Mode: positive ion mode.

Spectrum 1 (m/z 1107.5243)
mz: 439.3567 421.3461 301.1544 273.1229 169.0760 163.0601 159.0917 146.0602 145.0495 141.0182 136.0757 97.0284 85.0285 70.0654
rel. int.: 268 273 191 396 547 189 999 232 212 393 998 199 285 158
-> Fragments with one fitting formula: 159.0917 C10H11N2+, 85.0285 C4H5O2+, 70.0654 C4H8N+. Possible markers: 159.0917 (tryptophan immonium), 70.0654 (proline immonium). Eluted at 217 s.

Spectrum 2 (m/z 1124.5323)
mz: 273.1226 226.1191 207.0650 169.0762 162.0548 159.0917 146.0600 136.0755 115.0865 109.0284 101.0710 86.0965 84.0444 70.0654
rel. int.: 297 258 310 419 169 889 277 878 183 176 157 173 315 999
ion: [C15H17N2O3+] [C10H16N3O3+] [C11H11O4+] [C11H9N2+] [C9H8NO2+] [C10H11N2+] [C9H8NO+] [C8H10NO+] [C5H11N2O+] [C6H5O2+] [C4H9N2O+] [C5H12N+] [C4H6NO+] [C4H8N+]
-> Tentative composition C56H74N11O14+. This ion alone may not settle the call. Eluted at 218 s.

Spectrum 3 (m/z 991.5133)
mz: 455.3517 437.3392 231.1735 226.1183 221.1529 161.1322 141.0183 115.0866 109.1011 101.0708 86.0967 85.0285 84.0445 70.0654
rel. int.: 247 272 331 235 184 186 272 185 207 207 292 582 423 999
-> Fragments with one fitting formula: 161.1322 C12H17+, 115.0866 C5H11N2O+, 109.1011 C8H13+, 101.0708 C4H9N2O+, 86.0967 C5H12N+, 85.0285 C4H5O2+, 84.0445 C4H6NO+, 70.0654 C4H8N+. Possible markers: 86.0967 (leucine or isoleucine immonium), 84.0445 (glutamate or glutamine fragment), 70.0654 (proline immonium). Eluted at 218 s.

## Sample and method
Source: Mus musculus
Acquired on: Q Exactive
Study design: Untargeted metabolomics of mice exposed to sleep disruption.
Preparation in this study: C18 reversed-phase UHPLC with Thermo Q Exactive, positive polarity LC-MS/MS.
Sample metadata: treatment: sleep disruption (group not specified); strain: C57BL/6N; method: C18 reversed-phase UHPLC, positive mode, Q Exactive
Dataset: ONR MouseStudy
Tags: Sleep disruption
